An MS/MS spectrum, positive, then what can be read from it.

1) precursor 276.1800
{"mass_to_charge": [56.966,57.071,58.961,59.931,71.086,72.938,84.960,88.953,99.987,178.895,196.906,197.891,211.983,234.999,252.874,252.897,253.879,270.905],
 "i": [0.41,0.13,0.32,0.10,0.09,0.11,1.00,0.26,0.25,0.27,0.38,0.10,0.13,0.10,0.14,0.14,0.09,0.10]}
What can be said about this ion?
Likely inorganic or metal-containing ion. (p = 0.80). tR 12.2 min.

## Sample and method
Sample origin: Papio
Mass spectrometer: Q Exactive
Preparation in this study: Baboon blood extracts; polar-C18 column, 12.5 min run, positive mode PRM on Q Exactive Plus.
Material: blood
Method: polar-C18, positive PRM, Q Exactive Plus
Title: Massive UTEP BB Pos PRM 04192019
